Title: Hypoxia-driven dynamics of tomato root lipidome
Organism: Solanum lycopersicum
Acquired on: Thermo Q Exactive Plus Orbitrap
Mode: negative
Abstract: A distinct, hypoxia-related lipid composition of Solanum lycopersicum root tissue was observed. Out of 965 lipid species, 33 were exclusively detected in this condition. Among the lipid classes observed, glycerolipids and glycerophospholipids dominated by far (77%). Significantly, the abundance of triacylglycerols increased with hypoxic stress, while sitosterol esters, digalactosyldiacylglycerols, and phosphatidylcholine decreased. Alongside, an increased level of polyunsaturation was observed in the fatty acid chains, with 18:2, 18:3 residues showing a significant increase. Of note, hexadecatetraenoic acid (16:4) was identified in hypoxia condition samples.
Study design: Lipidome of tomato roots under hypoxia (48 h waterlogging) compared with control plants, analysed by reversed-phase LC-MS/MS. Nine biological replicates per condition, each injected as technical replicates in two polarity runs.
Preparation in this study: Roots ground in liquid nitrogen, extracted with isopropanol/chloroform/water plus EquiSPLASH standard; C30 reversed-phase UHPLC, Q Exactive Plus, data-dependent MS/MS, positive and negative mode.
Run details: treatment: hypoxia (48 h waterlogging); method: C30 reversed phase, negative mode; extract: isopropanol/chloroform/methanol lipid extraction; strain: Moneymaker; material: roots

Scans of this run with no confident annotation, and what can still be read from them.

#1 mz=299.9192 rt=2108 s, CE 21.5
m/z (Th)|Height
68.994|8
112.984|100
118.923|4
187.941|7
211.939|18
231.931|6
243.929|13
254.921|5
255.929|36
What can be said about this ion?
Reads as inorganic or metal-containing ion.

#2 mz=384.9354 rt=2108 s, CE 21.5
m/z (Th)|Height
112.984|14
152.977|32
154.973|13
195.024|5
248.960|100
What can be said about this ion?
Reads as inorganic or metal-containing ion.

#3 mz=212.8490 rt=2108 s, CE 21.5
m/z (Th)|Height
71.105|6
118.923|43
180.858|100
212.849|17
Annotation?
Reads as inorganic or metal-containing ion. The spectrum may be mixed.

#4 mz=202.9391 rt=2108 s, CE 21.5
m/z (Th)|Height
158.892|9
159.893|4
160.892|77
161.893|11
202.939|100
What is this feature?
Reads as inorganic or metal-containing ion.

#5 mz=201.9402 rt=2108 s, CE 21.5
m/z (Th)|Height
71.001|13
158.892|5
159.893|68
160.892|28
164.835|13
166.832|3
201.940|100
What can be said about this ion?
Reads as inorganic or metal-containing ion.

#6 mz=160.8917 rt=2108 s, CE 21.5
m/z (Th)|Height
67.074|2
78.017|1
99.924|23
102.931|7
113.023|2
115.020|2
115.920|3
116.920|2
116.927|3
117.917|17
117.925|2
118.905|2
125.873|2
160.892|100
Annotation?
Reads as inorganic or metal-containing ion. The spectrum may be mixed.

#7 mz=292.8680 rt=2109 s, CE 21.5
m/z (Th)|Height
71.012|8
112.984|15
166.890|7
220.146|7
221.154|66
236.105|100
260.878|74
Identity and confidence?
Reads as inorganic or metal-containing ion. This scan alone may not settle the call. The spectrum may be mixed.

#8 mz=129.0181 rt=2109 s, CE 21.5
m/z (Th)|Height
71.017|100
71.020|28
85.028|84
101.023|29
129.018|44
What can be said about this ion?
Reads as inorganic or metal-containing ion. This scan alone may not settle the call. The spectrum may be mixed.

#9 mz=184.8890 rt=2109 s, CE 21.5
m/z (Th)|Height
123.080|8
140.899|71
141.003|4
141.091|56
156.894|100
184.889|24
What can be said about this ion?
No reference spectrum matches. No formula scored well. Precursor loses CO to 156.894, CO2 to 140.899. The spectrum may be mixed.

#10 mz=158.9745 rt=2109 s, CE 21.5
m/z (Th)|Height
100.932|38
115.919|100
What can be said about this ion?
Reads as inorganic or metal-containing ion.

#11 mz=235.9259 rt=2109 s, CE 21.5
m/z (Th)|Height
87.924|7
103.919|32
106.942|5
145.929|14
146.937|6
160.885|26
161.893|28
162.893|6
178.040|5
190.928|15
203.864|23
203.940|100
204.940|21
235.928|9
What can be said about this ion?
Reads as inorganic or metal-containing ion.

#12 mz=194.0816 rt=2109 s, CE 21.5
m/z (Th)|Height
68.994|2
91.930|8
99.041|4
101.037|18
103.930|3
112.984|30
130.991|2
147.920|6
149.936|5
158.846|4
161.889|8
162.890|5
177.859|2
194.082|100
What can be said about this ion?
Reads as inorganic or metal-containing ion. This scan alone may not settle the call.

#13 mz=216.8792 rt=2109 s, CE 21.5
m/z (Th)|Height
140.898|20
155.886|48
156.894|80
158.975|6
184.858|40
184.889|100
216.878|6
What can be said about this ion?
Reads as inorganic or metal-containing ion.

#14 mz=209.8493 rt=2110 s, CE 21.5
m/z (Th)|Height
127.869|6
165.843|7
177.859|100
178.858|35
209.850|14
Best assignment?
Reads as inorganic or metal-containing ion.

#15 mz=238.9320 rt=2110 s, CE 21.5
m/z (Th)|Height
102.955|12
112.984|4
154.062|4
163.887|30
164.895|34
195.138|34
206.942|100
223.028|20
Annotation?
Reads as inorganic or metal-containing ion.

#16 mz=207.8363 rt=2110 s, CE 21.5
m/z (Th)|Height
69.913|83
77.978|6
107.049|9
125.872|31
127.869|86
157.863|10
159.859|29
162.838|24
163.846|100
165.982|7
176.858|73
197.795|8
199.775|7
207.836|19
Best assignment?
Reads as inorganic or metal-containing ion. The spectrum may be mixed.

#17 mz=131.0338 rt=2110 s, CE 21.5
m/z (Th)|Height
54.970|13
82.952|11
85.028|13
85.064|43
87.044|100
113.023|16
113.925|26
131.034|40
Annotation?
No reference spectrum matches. No formula scored well. Precursor loses CO2 to 87.044. The spectrum may be mixed.

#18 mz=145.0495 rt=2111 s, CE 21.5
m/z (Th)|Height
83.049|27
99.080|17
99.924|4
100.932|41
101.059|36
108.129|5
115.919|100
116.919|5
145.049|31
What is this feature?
Reads as inorganic or metal-containing ion. This scan alone may not settle the call. The spectrum may be mixed.

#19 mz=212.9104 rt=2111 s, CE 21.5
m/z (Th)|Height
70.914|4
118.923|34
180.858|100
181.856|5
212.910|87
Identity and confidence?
Reads as inorganic or metal-containing ion. The spectrum may be mixed.

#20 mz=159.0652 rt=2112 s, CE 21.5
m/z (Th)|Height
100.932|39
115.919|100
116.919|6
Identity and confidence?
Reads as inorganic or metal-containing ion. The spectrum may be mixed.

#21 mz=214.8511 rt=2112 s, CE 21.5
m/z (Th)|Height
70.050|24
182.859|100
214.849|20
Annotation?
Reads as inorganic or metal-containing ion. This scan alone may not settle the call. The spectrum may be mixed.

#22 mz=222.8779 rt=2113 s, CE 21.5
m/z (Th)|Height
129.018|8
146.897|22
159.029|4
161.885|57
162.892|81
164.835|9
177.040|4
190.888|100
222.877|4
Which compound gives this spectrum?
Reads as inorganic or metal-containing ion.

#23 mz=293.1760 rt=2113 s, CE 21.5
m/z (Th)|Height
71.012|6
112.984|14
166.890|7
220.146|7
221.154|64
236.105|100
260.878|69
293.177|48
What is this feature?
Likely formula C17H26O4 ([M-H]-, ion C17H25O4-). This scan alone may not settle the call.
Peaks:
  293.177 = C17H25O4- (precursor)
  236.105 = C13H16O4-•
  221.154 = C14H21O2- (loss of C3H4O2)

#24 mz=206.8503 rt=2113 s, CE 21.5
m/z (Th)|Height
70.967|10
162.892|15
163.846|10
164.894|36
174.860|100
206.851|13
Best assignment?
Reads as inorganic or metal-containing ion. The spectrum may be mixed.

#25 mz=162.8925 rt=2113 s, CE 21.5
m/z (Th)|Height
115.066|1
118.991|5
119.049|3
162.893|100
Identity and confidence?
Reads as inorganic or metal-containing ion. This scan alone may not settle the call.

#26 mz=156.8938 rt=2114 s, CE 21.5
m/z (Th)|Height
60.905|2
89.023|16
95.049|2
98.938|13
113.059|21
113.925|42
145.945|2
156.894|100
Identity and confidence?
Reads as inorganic or metal-containing ion. The spectrum may be mixed.

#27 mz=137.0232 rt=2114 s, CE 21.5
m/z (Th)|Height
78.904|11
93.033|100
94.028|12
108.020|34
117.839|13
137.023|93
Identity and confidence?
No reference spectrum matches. No formula scored well. Precursor loses CO2 to 93.033.

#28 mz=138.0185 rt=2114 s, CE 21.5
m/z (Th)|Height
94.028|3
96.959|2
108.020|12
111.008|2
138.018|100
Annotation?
Reads as inorganic or metal-containing ion. This scan alone may not settle the call.

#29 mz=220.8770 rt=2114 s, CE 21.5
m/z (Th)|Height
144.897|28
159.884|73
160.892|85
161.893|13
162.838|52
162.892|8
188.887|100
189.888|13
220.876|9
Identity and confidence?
Reads as inorganic or metal-containing ion.
